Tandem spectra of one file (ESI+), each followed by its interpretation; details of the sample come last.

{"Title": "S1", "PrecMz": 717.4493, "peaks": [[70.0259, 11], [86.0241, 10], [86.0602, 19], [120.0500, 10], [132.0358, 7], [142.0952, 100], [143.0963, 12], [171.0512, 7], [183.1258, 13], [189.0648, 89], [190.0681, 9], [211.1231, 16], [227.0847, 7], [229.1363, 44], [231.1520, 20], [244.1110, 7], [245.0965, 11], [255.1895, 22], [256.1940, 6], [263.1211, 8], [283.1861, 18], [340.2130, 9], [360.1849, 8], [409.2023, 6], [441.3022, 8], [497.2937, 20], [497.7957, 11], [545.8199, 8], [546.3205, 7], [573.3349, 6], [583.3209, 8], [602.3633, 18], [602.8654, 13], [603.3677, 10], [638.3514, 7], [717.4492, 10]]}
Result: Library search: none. No formula scored well. By mass alone: 86.0602 C4H8NO+, 86.0241 C3H4NO2+. RT 222 s.

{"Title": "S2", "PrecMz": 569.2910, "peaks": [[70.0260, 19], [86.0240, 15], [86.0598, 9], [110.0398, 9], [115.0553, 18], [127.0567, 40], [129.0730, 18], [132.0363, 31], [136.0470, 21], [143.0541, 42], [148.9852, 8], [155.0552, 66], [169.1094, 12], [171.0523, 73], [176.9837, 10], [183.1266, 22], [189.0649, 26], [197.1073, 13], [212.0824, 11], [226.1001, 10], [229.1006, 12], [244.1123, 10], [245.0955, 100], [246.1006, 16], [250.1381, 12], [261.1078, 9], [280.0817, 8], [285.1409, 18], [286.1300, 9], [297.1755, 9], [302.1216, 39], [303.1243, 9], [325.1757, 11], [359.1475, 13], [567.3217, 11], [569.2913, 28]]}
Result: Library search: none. No formula scored well. By mass alone: 86.0598 C4H8NO+, 86.0240 C3H4NO2+. RT 103 s.

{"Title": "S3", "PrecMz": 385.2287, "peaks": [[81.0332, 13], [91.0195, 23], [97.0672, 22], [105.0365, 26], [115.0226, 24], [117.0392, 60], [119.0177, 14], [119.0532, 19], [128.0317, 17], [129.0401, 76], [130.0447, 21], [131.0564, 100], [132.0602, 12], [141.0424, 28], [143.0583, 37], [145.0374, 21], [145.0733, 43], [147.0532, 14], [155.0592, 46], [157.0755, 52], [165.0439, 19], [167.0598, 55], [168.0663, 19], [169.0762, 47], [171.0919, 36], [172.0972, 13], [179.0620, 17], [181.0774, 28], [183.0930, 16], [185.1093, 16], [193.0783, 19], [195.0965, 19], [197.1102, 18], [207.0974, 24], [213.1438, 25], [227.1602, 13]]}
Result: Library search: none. No formula scored well. By mass alone: 171.0919 C11H11N2+, 157.0755 C10H9N2+, 81.0332 C5H5O+. RT 254 s.

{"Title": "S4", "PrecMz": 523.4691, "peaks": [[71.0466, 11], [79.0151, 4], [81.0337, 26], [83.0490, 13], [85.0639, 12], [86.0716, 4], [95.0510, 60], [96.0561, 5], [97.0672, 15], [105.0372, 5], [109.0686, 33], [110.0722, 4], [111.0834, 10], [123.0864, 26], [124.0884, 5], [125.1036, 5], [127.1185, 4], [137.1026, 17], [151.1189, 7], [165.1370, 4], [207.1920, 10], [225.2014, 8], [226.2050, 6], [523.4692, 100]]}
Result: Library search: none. No formula scored well. By mass alone: 86.0716 C3H8N3+, 83.0490 C5H7O+, 81.0337 C5H5O+. RT 471 s.

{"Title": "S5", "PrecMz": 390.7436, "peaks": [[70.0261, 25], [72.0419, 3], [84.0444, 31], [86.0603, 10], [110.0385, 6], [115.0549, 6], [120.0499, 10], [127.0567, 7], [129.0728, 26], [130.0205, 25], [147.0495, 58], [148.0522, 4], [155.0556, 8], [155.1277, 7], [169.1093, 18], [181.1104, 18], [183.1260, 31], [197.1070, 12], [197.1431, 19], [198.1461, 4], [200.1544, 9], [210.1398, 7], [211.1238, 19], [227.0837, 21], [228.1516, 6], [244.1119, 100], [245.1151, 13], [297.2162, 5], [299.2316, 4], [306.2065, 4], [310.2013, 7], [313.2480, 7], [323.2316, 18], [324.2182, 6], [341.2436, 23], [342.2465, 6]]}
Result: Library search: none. No formula scored well. By mass alone: 86.0603 C4H8NO+, 84.0444 C4H6NO+. RT 158 s.

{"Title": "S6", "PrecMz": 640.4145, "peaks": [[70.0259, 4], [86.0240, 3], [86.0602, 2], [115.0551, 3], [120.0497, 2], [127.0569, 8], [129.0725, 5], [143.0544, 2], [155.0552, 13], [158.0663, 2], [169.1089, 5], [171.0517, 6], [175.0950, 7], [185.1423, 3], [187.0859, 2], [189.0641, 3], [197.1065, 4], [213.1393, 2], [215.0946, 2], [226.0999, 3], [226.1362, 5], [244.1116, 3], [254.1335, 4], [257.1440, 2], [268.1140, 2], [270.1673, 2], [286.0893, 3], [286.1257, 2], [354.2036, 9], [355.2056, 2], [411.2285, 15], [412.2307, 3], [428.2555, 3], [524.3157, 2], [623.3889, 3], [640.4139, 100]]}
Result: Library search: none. No formula scored well. By mass alone: 86.0602 C4H8NO+, 86.0240 C3H4NO2+. RT 145 s.

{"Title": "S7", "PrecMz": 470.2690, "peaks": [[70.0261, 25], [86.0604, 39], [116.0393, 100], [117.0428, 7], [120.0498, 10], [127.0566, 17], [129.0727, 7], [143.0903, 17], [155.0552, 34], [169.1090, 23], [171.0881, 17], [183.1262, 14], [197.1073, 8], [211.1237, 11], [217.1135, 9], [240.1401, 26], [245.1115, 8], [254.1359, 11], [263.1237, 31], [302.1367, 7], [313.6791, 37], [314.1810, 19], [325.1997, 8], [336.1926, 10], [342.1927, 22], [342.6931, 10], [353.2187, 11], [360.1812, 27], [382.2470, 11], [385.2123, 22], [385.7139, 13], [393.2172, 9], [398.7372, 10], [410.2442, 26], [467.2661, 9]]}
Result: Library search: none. No formula scored well. By mass alone: 171.0881 C6H11N4O2+, 86.0604 C4H8NO+. RT 178 s.

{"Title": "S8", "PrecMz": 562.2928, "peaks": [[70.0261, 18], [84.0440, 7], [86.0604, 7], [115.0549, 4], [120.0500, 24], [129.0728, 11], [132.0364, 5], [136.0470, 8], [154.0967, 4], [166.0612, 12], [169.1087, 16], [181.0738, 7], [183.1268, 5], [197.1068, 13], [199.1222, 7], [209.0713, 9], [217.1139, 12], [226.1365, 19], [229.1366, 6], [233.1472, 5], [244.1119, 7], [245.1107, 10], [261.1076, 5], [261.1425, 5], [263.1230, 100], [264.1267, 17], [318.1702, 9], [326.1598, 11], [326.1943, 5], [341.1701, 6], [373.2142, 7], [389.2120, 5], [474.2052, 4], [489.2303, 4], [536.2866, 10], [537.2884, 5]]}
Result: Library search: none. No formula scored well. By mass alone: 169.1087 C7H13N4O+, 86.0604 C4H8NO+, 84.0440 C4H6NO+. RT 193 s.

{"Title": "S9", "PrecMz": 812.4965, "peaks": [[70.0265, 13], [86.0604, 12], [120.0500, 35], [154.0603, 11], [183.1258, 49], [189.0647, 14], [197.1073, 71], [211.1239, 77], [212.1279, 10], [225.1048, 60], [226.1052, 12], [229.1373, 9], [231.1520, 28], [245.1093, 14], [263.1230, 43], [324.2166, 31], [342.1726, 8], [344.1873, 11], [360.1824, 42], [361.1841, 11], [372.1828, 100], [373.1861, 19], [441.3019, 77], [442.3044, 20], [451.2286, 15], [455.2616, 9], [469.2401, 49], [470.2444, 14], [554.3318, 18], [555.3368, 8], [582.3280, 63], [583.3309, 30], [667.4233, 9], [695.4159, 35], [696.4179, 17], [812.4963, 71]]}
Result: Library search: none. No formula scored well. By mass alone: 86.0604 C4H8NO+. RT 219 s.

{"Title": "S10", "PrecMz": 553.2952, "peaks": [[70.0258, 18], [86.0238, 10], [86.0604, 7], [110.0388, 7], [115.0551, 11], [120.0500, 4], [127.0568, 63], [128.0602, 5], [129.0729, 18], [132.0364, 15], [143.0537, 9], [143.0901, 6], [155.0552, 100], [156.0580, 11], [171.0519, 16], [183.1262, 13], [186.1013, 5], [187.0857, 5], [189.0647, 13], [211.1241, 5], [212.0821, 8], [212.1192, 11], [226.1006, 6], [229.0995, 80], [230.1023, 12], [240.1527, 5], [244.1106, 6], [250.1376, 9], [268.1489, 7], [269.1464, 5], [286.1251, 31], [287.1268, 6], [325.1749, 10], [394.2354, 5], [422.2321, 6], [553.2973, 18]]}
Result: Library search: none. No formula scored well. By mass alone: 86.0604 C4H8NO+, 86.0238 C3H4NO2+. RT 139 s.

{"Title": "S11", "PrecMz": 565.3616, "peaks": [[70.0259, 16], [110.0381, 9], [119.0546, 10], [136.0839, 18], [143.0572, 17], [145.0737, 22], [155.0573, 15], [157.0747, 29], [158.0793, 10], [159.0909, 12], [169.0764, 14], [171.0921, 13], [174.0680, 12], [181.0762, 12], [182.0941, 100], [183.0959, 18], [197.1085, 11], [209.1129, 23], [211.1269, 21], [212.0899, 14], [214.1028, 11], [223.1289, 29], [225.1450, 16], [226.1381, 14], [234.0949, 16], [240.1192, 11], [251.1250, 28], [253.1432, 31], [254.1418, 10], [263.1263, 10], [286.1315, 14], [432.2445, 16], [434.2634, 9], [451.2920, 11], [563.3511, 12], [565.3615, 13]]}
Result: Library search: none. No formula scored well. By mass alone: 171.0921 C11H11N2+, 169.0764 C11H9N2+. RT 274 s.

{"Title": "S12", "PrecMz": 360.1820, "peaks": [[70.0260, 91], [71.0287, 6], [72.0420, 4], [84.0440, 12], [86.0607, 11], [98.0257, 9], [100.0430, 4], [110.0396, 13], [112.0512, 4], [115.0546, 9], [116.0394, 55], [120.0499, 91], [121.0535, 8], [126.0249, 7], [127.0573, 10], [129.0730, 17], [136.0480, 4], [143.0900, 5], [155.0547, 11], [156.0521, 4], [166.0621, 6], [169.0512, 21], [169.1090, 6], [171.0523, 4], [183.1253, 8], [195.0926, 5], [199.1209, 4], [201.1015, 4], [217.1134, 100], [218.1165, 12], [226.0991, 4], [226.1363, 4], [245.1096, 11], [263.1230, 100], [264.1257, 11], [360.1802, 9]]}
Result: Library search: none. No formula scored well. By mass alone: 169.0512 C9H5N4+, 115.0546 C9H7+, 84.0440 C4H6NO+. RT 153 s.

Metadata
Organism listed for the study: Skin microbe isolates
Mass spectrometer: impact HD
Study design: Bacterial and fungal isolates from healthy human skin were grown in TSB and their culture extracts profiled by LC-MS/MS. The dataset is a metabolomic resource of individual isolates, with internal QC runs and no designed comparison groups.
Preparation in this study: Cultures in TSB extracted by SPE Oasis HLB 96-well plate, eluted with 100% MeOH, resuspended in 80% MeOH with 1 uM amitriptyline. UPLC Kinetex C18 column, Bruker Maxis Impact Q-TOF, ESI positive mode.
Medium: TSB
Setting: human skin isolate
Material: culture extract of skin isolate
Extract: SPE HLB, 100% MeOH elution
Project: Human Skin Microbiome Isolates
Keywords: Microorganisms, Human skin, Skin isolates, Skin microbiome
